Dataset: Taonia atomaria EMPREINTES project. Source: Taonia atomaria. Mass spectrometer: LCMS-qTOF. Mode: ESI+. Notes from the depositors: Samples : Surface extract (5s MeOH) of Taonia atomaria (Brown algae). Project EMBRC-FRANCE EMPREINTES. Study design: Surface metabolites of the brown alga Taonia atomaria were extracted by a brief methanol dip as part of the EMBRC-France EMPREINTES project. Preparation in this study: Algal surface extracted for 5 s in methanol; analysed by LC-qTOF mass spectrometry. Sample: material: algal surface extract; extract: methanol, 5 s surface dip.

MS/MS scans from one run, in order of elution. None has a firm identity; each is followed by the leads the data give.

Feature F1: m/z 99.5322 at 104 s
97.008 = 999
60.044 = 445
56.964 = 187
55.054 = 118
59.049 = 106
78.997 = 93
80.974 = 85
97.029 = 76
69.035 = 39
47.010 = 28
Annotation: No confident formula. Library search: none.

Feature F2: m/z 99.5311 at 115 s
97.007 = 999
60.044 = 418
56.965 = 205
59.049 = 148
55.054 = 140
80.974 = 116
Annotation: No confident formula. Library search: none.

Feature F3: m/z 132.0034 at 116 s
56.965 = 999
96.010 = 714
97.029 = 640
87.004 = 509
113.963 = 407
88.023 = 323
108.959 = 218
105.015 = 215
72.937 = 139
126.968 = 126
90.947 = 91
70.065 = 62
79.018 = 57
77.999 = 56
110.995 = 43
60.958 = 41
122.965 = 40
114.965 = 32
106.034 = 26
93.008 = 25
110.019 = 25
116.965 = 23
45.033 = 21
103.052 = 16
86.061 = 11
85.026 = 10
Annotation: No confident formula. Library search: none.

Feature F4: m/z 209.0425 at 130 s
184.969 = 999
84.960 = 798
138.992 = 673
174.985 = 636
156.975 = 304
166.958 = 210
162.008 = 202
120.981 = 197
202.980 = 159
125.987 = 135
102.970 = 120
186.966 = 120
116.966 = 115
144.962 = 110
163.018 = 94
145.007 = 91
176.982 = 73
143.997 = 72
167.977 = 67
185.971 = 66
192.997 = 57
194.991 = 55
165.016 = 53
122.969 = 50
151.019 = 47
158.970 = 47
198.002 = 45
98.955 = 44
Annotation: Reads as inorganic or metal-containing ion. (p = 0.80)

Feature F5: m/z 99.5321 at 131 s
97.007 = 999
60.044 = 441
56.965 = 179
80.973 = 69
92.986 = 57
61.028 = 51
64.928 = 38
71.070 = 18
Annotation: No confident formula. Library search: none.

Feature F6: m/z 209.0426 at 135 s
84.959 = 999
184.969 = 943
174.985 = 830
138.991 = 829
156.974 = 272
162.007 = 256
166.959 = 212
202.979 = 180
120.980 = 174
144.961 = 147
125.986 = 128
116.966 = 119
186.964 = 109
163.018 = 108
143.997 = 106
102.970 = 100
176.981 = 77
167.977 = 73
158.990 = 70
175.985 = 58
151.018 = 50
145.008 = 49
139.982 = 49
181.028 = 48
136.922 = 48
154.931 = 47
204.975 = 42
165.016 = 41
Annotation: Reads as inorganic or metal-containing ion. (p = 0.80)

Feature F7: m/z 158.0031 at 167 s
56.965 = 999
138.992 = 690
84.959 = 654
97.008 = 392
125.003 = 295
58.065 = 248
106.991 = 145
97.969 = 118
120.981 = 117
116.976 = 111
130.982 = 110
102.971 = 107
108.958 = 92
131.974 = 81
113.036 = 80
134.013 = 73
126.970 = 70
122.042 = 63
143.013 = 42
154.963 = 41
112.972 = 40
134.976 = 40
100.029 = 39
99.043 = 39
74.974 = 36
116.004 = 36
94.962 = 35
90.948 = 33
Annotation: Reads as calcium adduct ion (CaC8H6O+). (p = 0.54)

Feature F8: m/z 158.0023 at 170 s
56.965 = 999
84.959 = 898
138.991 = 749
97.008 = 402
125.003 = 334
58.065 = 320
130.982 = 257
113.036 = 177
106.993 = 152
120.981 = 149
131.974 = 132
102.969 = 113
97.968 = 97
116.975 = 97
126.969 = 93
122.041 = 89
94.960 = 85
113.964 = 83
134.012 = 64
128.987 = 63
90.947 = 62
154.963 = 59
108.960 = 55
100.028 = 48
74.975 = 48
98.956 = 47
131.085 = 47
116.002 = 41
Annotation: Reads as calcium adduct ion (CaC8H6O+). (p = 0.54)

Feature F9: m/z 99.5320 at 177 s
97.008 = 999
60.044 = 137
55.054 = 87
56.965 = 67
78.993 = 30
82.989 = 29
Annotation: No confident formula. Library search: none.

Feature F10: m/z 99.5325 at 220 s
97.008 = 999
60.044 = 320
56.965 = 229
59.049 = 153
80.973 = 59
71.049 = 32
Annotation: No confident formula. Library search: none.

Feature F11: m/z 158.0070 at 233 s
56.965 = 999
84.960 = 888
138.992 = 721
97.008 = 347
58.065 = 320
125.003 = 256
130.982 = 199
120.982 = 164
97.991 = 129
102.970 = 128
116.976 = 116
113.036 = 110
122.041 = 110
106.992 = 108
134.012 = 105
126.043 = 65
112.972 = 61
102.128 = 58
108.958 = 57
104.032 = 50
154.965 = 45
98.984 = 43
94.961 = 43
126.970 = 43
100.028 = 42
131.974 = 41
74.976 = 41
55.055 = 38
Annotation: No confident formula. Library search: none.

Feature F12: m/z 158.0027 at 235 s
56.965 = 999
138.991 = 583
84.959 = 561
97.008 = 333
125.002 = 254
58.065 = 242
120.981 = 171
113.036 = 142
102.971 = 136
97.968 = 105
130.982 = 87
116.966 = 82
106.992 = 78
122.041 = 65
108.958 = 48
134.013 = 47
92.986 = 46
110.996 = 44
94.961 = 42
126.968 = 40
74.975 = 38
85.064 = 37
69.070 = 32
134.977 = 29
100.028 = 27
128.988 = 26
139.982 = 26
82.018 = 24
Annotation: Reads as calcium adduct ion (CaC8H6O+). (p = 0.54)

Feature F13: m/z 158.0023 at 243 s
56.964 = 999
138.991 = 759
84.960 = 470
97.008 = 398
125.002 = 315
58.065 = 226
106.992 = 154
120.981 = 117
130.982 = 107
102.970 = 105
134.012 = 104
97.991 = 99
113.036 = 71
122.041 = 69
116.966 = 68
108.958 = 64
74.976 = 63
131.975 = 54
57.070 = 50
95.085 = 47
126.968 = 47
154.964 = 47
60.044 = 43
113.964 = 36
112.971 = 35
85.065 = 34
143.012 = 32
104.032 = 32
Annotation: Reads as calcium adduct ion (CaC8H6O+). (p = 0.54)

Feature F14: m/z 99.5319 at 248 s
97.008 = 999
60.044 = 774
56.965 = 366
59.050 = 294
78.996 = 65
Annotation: No confident formula. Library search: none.

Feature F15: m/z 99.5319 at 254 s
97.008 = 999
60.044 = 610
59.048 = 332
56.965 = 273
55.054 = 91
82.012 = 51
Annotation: No confident formula. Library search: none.

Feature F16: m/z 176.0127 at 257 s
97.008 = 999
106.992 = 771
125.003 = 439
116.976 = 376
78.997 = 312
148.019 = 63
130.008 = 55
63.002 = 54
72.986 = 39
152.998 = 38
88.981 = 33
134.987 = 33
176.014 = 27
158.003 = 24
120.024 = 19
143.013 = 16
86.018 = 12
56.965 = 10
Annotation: Candidate ion formulas, none certain: C4H6N3O3S+ (88% of fragment height). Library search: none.

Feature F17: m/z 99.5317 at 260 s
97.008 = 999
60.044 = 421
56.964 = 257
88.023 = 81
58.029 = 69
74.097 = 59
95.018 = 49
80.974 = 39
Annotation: No confident formula. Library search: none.

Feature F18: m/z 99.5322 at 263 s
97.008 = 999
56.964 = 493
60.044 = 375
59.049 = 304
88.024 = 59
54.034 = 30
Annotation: No confident formula. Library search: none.

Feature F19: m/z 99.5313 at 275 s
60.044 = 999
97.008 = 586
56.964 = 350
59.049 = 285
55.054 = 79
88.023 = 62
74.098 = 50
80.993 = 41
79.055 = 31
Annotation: No confident formula. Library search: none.
